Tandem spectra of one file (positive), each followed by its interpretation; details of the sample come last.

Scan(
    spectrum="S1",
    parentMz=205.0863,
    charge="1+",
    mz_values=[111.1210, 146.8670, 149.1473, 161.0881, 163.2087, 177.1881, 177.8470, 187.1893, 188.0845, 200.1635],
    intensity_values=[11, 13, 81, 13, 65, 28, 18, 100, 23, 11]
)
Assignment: The ion is C12H13O3+. This scan alone may not settle the call. Some main peaks are unassigned, so the spectrum may be mixed. Eluted at 19.8 min.

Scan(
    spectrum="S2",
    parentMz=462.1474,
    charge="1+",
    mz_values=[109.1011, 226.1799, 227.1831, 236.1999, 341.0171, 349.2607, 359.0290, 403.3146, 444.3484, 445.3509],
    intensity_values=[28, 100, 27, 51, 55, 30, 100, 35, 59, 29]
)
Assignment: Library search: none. Formula: undetermined. Low-mass fragments fit 109.1011 C8H13+. Eluted at 19.9 min.

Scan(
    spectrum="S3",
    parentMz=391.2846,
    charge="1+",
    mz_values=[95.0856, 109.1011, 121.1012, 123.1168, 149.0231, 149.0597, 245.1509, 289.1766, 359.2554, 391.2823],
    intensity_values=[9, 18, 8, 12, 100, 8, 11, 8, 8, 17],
    label=["C7H11+", "C8H13+", "C9H13+", "C9H15+", "C8H5O3+", "C9H9O2+", "", "", "", "precursor"]
)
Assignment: [M+H]+ of C24H38O4; probably Dioctyl Phthalate, CCCCCCCCOC(=O)c1ccccc1C(=O)OCCCCCCCC or a near isomer. Estimated probability 0.87. Eluted at 19.9 min.
Candidates for C24H38O4 [M+H]+, with the chance of each: Dioctyl Phthalate, CCCCCCCCOC(=O)c1ccccc1C(=O)OCCCCCCCC 0.15; dimethyl docosa-10,12-diynedioate, COC(=O)CCCCCCCCC#CC#CCCCCCCCCC(=O)OC 0.05; none of these 0.80

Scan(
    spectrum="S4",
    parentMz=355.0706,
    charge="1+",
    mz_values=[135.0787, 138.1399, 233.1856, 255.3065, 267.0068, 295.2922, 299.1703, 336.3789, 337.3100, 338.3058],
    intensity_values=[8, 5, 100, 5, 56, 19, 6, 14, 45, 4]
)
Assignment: Likely siloxane background ion. This scan alone may not settle the call. Estimated probability 0.93. Eluted at 20.3 min.

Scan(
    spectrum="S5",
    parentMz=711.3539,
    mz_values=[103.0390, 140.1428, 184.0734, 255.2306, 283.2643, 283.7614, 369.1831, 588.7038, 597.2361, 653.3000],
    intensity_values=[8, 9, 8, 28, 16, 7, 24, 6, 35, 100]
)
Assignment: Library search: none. Formula: undetermined. Low-mass fragments fit 140.1428 C9H18N+, 103.0390 C4H7O3+. Eluted at 20.4 min.

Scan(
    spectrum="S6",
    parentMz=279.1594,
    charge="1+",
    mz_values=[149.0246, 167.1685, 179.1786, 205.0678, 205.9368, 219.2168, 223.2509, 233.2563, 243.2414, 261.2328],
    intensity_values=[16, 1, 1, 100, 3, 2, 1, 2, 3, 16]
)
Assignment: Best ion formula, uncertain: C16H23O4+. Some main peaks are unassigned, so the spectrum may be mixed. Eluted at 20.6 min.

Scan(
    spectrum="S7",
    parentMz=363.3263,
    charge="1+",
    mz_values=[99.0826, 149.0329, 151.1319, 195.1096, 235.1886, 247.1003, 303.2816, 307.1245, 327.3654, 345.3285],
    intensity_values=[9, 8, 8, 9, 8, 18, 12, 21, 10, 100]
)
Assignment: Best ion formula, uncertain: C24H43O2+. This scan alone may not settle the call. Some main peaks are unassigned, so the spectrum may be mixed. Eluted at 20.6 min.

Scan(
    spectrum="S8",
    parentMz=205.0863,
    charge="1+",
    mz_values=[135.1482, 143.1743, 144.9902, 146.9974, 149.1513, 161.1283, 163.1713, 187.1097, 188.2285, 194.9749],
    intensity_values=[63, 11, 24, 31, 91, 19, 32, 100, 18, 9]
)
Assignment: The ion is C12H13O3+. This scan alone may not settle the call. Some main peaks are unassigned, so the spectrum may be mixed. Eluted at 21.0 min.

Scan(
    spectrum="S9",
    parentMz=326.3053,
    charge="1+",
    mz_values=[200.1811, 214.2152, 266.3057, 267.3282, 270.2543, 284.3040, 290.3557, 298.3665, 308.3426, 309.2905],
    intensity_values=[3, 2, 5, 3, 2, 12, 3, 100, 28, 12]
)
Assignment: The ion is C20H40NO2+. Some main peaks are unassigned, so the spectrum may be mixed. Eluted at 21.1 min.

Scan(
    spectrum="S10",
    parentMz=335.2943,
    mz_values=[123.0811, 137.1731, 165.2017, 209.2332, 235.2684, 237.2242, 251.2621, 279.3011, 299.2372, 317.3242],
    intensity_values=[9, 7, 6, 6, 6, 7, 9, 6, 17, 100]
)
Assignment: The ion is C22H39O2+. This scan alone may not settle the call. Some main peaks are unassigned, so the spectrum may be mixed. Eluted at 21.3 min.

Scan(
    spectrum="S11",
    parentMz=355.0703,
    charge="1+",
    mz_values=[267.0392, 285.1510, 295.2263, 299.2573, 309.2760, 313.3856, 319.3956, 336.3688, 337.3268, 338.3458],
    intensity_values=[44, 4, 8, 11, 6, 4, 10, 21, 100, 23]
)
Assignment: Likely siloxane background ion. This scan alone may not settle the call. Estimated probability 0.93. Eluted at 21.3 min.

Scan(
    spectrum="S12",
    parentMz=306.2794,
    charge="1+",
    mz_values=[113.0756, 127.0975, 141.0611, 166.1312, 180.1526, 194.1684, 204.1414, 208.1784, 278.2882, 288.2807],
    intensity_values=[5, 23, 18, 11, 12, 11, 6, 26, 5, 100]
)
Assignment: Best ion formula, uncertain: C20H36NO+. Some main peaks are unassigned, so the spectrum may be mixed. Eluted at 21.3 min.

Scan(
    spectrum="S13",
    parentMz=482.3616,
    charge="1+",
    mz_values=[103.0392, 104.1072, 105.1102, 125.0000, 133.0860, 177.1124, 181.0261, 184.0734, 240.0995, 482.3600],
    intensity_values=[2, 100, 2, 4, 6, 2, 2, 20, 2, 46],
    label=["", "C5H14NO+", "", "C2H6O4P+", "", "", "", "C5H15NO4P+", "", "precursor"]
)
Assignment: A weak lead: LPC O-16:0, C24H52NO6P, [M+H]+. Estimated probability 0.67. Eluted at 21.4 min.

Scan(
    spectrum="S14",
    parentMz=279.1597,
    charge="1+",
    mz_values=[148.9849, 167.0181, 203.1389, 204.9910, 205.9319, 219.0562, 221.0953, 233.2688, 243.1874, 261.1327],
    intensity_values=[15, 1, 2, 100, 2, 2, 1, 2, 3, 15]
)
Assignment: The ion is C16H23O4+. This scan alone may not settle the call. Some main peaks are unassigned, so the spectrum may be mixed. Eluted at 21.6 min.

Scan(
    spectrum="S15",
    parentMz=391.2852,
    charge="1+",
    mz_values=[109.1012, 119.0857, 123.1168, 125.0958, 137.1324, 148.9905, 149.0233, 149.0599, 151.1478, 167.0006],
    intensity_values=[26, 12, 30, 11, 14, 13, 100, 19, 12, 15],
    label=["C8H13+", "C9H11+", "C9H15+", "C8H13O+", "C10H17+", "", "C8H5O3+", "C9H9O2+", "C11H19+", ""]
)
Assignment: C24H39O4+; most likely C24H38O4 as [M+H]+. No structure assigned. Estimated probability 0.76. Eluted at 21.9 min.

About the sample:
Organism: Homo sapiens
MS platform: LTQ Orbitrap Velos
Study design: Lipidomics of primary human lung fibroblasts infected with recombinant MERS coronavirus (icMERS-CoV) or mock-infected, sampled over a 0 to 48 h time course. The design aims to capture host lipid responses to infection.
Treatment: mock infection (control)
Material: primary lung fibroblasts
Time: 12 h
Method: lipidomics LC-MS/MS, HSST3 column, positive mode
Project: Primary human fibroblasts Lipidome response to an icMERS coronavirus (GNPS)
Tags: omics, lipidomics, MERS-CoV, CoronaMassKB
